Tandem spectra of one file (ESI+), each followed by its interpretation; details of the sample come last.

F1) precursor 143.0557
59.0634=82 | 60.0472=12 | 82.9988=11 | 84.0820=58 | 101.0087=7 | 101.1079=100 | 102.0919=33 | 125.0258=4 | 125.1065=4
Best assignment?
No confident formula. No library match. Observed at 18.2 min.

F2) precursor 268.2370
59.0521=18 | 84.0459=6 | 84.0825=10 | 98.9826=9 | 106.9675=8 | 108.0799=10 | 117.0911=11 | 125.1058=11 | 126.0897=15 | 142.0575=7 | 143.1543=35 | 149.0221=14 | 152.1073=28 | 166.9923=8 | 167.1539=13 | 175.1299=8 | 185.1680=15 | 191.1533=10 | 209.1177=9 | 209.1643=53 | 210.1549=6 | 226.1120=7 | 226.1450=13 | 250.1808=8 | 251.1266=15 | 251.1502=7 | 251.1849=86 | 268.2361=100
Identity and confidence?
Neutral losses: C3H9N to 209.1643. Low-mass fragments fit 167.1539 C10H19N2+, 152.1073 C9H14NO+, 143.1543 C8H19N2+. No confident formula. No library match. Observed at 18.3 min.

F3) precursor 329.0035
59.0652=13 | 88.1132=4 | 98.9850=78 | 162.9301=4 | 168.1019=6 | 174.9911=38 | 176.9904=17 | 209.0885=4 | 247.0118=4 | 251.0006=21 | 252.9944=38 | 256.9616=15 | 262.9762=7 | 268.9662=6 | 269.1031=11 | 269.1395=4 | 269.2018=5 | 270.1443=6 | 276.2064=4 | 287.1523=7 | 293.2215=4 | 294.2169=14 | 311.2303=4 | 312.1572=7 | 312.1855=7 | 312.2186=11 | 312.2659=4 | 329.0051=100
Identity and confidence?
Best ion formula, uncertain: C10H14KN2O4S2+. Confidence 0.71. Observed at 18.4 min.
Peak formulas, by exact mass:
m/z 329.0051 C10H14KN2O4S2+ precursor
m/z 262.9762 C10H8KO4S+ (loss of H6N2S)
m/z 256.9616 C10H6KN2S2+ (loss of H8O4)
m/z 252.9944 C9H10KO4S+ (loss of CH4N2S)
m/z 251.0006 C9H10KNO3S+•
m/z 247.0118 C9H8KN2O4+ (loss of CH6S2)
m/z 174.9911 C6H4KN2O2+
m/z 168.1019 C9H14NO2+
m/z 98.9850 C2H4KO2+
Possible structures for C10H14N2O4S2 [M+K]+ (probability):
28% sultiame, NS(=O)(=O)c1ccc(N2CCCCS2(=O)=O)cc1
72% other

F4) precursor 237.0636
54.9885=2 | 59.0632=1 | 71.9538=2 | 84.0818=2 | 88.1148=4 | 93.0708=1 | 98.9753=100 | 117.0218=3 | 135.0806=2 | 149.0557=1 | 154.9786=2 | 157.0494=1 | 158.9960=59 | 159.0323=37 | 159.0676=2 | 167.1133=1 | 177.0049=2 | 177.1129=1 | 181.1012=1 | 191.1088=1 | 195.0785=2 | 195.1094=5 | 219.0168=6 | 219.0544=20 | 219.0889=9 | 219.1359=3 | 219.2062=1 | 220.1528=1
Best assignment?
Likely metal adduct ion. Confidence 0.56. Observed at 18.6 min.

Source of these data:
Organism or sample type: Homo sapiens
Study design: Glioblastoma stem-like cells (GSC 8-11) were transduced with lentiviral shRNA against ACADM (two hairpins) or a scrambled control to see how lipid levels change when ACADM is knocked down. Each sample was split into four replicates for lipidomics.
Sample metadata: genotype: ACADM knockdown (shACADM4); material: cultured cells; strain: GSC 8-11
Data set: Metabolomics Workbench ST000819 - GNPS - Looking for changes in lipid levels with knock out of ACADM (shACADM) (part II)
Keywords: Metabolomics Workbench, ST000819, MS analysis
